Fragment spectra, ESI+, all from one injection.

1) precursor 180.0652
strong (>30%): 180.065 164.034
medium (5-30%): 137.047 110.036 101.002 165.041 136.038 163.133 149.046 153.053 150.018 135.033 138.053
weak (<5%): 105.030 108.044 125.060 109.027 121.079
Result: Ion formula probably C9H10NO3+. The call may need more than this one scan. It comes off at 169 s.
Peaks: 108.044 C6H6NO+ (loss of C3H4O2) | 110.036 C6H6O2+• | 125.060 C7H9O2+ (loss of C2HNO) | 137.047 C7H7NO2+• | 149.046 C8H7NO2+• | 150.018 C7H4NO3+ (loss of C2H6) | 164.034 C8H6NO3+ (loss of CH4) | 180.065 C9H10NO3+ (precursor)

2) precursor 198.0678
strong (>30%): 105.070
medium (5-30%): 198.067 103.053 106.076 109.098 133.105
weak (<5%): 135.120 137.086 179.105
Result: By mass alone: 105.070 C8H9+. Tentative formulas, best first: C10H13ClNO+, score 0.15. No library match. It comes off at 181 s.

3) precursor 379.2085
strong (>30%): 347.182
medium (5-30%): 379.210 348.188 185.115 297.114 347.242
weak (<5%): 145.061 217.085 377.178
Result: Mass differences fit CH4O to 347.182. Tentative formulas, best first: C16H31N2O8+, score 0.09. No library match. It comes off at 228 s.

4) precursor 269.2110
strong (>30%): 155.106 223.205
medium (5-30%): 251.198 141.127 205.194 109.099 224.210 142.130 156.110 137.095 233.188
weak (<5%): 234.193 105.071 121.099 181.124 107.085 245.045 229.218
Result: Ion formula C16H29O3+; adduct and structure open. This scan alone may not settle the call. It comes off at 294 s.
Peaks: 107.085 C8H11+ (loss of C8H18O3) | 141.127 C9H17O+ (loss of C7H12O2) | 155.106 C9H15O2+ (loss of C7H14O) | 205.194 C15H25+ (loss of CH2O2 + H2O) | 223.205 C15H27O+ (loss of CH2O2)

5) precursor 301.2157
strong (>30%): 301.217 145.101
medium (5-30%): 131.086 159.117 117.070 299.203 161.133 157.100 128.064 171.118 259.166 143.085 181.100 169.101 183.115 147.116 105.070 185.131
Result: Ion formula C20H29O2+; adduct and structure open. It comes off at 316 s.

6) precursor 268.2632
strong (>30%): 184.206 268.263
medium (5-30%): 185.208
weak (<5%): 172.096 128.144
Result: Likely formula C17H33NO ([M+H]+, ion C17H34NO+). It comes off at 402 s.
Peaks: 128.144 C8H18N+ (loss of C9H16O) | 184.206 C12H26N+ (loss of C5H8O) | 268.263 C17H34NO+ (precursor)

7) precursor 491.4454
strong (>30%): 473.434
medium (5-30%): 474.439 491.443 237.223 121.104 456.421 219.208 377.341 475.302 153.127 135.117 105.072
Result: Ion formula probably C32H59O3+. This scan alone may not settle the call. It comes off at 467 s.
Peaks: 135.117 C10H15+ | 153.127 C10H17O+ | 377.341 C25H45O2+ (loss of C7H14O) | 473.434 C32H57O2+ (loss of H2O) | 491.443 C32H59O3+ (precursor)

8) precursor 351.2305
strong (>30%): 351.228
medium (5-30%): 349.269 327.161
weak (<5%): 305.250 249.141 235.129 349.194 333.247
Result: Ion formula C22H32NaO2+; adduct and structure open. This ion alone may not settle the call. It comes off at 473 s.

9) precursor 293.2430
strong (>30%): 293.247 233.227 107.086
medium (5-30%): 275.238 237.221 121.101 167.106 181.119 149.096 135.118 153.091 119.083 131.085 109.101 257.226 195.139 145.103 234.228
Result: No formula scored well. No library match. It comes off at 475 s.

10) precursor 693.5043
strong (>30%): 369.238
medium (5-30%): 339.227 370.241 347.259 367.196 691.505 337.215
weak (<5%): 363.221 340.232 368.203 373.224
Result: Tentative formulas, best first: C39H69N2O8+, score 0.13. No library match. It comes off at 476 s.

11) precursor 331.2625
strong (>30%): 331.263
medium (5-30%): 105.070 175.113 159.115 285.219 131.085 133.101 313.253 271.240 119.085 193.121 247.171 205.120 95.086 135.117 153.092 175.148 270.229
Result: Tentatively the lipid FA 22:5 (C22H34O2, [M+H]+). It comes off at 508 s.
Peaks: 95.086 C7H11+ | 105.070 C8H9+ | 119.085 C9H11+ | 131.085 C10H11+ | 133.101 C10H13+ (loss of C12H22O2) | 135.117 C10H15+ (loss of C12H20O2) | 153.092 C9H13O2+ (loss of C13H22) | 175.113 C12H15O+ (loss of C10H20O) | 175.148 C13H19+ (loss of C9H16O2) | 193.121 C12H17O2+ (loss of C10H18) | 247.171 C16H23O2+ (loss of C6H12) | 271.240 C20H31+ (loss of C2H4O2) | 313.253 C22H33O+ (loss of H2O) | 331.263 C22H35O2+ (precursor)

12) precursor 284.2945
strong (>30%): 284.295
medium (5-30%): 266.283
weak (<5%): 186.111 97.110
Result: Likely formula C18H37NO ([M+H]+, ion C18H38NO+). It comes off at 603 s.

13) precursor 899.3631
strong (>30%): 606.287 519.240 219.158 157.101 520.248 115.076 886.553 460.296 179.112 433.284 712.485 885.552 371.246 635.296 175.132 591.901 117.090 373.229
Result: By mass alone: 157.101 C12H13+, 115.076 C6H11O2+. No formula scored well. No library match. It comes off at 652 s.

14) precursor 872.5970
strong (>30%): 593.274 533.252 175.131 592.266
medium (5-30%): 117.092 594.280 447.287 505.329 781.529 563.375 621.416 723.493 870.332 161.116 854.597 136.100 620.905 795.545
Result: Mass differences fit C3H9NO2 to 781.529. By mass alone: 117.092 C6H13O2+. No formula scored well. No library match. It comes off at 707 s.

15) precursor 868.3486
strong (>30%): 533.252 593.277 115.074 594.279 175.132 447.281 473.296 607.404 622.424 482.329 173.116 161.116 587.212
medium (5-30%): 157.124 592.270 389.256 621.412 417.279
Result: No formula scored well. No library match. It comes off at 711 s.

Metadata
Organism: Cyanobacteria
Mass spectrometer: maXis
Study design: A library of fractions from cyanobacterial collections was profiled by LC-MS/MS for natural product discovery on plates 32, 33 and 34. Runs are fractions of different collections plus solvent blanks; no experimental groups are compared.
Title: Cyanobacteria Plate 32 33 34
